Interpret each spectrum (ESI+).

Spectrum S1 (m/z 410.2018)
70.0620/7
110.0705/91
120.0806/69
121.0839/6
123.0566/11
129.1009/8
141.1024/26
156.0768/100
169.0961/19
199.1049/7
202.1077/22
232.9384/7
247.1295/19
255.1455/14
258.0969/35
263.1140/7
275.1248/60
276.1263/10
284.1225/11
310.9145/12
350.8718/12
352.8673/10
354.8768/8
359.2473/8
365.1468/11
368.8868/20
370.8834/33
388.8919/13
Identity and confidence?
Small ions: 120.0806 C8H10N+, 110.0705 C5H8N3+. No formula scored well. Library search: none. It comes off at 155 s.

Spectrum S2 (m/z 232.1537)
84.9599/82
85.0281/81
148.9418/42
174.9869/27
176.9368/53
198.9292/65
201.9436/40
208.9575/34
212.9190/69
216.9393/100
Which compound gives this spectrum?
Composition C11H22NO4+; not identified further. Much of the strong signal is not assigned to this ion. It comes off at 46 s.

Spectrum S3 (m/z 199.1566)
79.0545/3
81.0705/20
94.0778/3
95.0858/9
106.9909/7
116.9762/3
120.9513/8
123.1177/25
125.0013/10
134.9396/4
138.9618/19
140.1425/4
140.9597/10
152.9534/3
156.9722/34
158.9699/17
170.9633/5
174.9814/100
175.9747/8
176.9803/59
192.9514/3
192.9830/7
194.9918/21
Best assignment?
Small ions: 123.1177 C9H15+. No formula scored well. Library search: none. It comes off at 139 s.

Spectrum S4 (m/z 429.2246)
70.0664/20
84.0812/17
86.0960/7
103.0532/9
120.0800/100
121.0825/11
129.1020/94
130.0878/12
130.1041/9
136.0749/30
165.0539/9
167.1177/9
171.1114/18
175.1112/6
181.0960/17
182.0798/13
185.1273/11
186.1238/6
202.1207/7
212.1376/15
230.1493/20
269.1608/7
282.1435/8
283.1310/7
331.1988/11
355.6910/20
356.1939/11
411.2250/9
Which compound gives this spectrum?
Small ions: 120.0800 C8H10N+, 86.0960 C5H12N+, 84.0812 C5H10N+. No formula scored well. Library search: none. It comes off at 164 s.

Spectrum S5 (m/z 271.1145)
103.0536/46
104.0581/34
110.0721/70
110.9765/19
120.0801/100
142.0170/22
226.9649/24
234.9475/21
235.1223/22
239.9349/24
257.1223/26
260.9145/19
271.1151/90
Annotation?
Small ions: 120.0801 C8H10N+, 103.0536 C8H7+. No formula scored well. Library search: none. It comes off at 198 s.

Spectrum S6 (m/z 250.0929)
84.9581/2
119.0348/3
136.0612/100 C5H6N5+
137.0613/5
172.9693/2
174.9785/3
184.9670/3
198.9298/7
200.9466/8
209.9510/4
216.9380/14
230.9317/2
232.9348/2
234.9502/75
235.9511/8
239.9296/2
What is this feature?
Best ion formula, uncertain: C10H12N5O3+. This ion alone may not settle the call. It comes off at 32 s.

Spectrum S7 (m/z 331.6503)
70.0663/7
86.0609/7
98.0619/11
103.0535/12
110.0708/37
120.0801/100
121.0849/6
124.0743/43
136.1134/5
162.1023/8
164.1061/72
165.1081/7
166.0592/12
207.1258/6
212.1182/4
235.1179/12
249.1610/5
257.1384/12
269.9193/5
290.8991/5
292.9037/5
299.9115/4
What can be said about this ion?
Small ions: 120.0801 C8H10N+, 103.0535 C8H7+, 86.0609 C4H8NO+. No formula scored well. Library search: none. It comes off at 190 s.

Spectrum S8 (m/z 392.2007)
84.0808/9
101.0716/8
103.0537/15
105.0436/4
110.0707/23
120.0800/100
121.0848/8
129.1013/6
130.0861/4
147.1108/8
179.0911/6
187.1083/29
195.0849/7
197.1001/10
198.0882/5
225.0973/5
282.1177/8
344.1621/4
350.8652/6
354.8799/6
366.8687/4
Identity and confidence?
Small ions: 120.0800 C8H10N+, 103.0537 C8H7+, 101.0716 C4H9N2O+, 84.0808 C5H10N+. No formula scored well. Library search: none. It comes off at 152 s.

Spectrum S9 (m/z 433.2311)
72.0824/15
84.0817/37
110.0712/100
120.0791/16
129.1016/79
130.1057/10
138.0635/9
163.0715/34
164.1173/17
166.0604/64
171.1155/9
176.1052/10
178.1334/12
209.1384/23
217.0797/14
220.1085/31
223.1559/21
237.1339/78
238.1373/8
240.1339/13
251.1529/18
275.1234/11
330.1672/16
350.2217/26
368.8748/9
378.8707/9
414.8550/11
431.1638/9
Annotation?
Small ions: 84.0817 C5H10N+. No formula scored well. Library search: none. It comes off at 166 s.

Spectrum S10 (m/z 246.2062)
84.0802/11 C5H10N+
85.0656/7 C5H9O+
102.0922/23 C5H12NO+
106.0849/15 C4H12NO2+
129.0934/5
146.1168/100 C7H16NO2+
200.9476/20
221.9242/7
230.9311/5
231.9294/6
234.9500/25
236.9498/7
239.9356/13
246.2066/44 C13H28NO3+ precursor
What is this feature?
Likely formula C13H27NO3 ([M+H]+, ion C13H28NO3+). It comes off at 27 s.
Possible structures for C13H27NO3 [M+H]+ (probability): CC(C)(O)CON1C(C)(C)CC(O)CC1(C)C 0.15 | CC1(C)CC(O)CC(C)(C)N1CCOCCO (in silico) 0.08 | CC1(C)CC(OCCO)CC(C)(C)N1CCO 0.04 | other 0.73

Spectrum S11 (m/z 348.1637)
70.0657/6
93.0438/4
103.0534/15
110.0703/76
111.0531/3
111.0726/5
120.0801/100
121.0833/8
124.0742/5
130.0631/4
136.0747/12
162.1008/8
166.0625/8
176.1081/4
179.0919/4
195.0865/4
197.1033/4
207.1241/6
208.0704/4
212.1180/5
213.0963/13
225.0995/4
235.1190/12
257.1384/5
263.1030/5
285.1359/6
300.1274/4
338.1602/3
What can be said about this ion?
Small ions: 120.0801 C8H10N+, 103.0534 C8H7+, 70.0657 C4H8N+. No formula scored well. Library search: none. It comes off at 188 s.

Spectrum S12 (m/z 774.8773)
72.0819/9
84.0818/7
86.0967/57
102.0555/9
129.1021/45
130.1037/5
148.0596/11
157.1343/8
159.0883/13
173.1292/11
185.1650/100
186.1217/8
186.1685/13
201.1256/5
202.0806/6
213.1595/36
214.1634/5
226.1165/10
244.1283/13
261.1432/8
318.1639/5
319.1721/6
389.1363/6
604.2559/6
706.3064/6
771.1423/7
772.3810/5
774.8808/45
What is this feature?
Small ions: 157.1343 C8H17N2O+, 102.0555 C4H8NO2+, 86.0967 C5H12N+. No formula scored well. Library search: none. It comes off at 198 s.

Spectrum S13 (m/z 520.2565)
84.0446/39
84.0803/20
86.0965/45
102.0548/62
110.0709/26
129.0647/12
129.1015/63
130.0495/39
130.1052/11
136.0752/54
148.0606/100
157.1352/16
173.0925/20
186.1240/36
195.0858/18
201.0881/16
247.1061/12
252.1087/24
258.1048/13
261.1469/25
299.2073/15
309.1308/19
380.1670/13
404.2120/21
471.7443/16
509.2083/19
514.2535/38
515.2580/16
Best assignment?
Small ions: 130.0495 C5H8NO3+, 102.0548 C4H8NO2+, 86.0965 C5H12N+, 84.0803 C5H10N+, 84.0446 C4H6NO+. No formula scored well. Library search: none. It comes off at 170 s.

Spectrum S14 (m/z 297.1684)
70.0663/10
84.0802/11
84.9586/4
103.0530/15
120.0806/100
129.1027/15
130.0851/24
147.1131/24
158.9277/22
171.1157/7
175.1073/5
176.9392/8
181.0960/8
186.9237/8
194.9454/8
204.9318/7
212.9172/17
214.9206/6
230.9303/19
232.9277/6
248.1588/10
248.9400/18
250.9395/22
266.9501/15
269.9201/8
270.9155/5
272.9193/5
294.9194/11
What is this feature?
Small ions: 129.1027 C6H13N2O+, 120.0806 C8H10N+, 84.0802 C5H10N+. No formula scored well. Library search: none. It comes off at 57 s.

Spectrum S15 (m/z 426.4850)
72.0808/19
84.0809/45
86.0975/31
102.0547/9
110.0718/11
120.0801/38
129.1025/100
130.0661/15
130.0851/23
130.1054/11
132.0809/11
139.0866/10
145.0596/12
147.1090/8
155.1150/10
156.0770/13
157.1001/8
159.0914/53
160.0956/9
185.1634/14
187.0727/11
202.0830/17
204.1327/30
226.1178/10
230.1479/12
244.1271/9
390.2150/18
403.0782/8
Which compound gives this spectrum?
Small ions: 159.0914 C10H11N2+, 145.0596 C5H9N2O3+, 132.0809 C9H10N+, 130.0661 C9H8N+, 129.1025 C6H13N2O+, 120.0801 C8H10N+, 102.0547 C4H8NO2+, 84.0809 C5H10N+, 72.0808 C4H10N+. No formula scored well. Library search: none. It comes off at 168 s.

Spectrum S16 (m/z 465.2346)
70.0660/33 C4H8N+
120.0799/100 C8H10N+
121.0845/12
130.0541/6
171.1127/64 C8H15N2O2+
181.0959/8 C9H13N2O2+
185.0902/16
199.1075/53 C9H15N2O3+
203.1023/35 C8H15N2O4+
215.0219/7
217.1318/43 C13H17N2O+
218.1382/12 C10H20NO4+
221.1135/50 C8H17N2O5+
231.0971/12 C9H15N2O5+
233.0327/12
245.1285/33 C14H17N2O2+
251.0443/7
282.1444/18 C13H20N3O4+
300.1555/17 C13H22N3O5+
318.1648/100 C13H24N3O6+
319.1662/20
332.8646/7
346.1774/15
368.8861/9
370.8801/6
428.8506/13
446.8592/16
465.2345/19 C22H33N4O7+ precursor
Identity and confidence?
Likely formula C22H32N4O7 ([M+H]+, ion C22H33N4O7+). It comes off at 148 s.
Possible structures for C22H32N4O7 [M+H]+ (probability): CC(O)C(NC(=O)C(NC(=O)C1CCCN1C(=O)C(N)Cc1ccccc1)C(C)O)C(=O)O (in silico) 0.12 | other 0.88

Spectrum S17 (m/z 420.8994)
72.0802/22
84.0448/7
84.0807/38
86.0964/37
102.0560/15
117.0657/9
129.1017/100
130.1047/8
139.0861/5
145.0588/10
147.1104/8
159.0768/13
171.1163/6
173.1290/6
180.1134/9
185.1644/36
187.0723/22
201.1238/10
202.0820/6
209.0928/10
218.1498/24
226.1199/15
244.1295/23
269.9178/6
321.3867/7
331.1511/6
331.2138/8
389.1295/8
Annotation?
Small ions: 171.1163 C13H15+, 102.0560 C4H8NO2+, 86.0964 C5H12N+, 84.0807 C5H10N+, 84.0448 C4H6NO+, 72.0802 C4H10N+. No formula scored well. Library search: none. It comes off at 145 s.

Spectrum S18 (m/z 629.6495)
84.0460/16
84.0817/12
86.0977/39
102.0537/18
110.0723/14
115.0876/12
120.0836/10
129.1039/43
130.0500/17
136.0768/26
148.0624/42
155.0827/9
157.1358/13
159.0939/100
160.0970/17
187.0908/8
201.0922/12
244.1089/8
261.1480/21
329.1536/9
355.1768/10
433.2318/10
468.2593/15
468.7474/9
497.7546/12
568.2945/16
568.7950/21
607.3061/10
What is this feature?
Small ions: 130.0500 C5H8NO3+, 115.0876 C5H11N2O+, 102.0537 C4H8NO2+, 84.0817 C5H10N+. No formula scored well. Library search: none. It comes off at 194 s.

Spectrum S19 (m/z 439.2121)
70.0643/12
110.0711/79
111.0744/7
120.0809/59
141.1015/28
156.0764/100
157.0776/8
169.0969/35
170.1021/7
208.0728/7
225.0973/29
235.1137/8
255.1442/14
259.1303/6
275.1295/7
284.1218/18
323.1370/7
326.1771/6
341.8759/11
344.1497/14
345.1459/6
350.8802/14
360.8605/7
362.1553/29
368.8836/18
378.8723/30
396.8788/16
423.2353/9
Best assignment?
Small ions: 120.0809 C8H10N+, 70.0643 C4H8N+. No formula scored well. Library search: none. It comes off at 155 s.

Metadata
Source: Mus musculus
Instrument: impact
Study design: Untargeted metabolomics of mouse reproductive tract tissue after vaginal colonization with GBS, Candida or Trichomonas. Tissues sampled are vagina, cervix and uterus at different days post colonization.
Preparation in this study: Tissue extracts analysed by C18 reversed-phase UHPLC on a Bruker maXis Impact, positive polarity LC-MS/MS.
Method: C18 RP-UHPLC positive maXis Impact
Treatment: Candida colonization
Material: uterus
Repository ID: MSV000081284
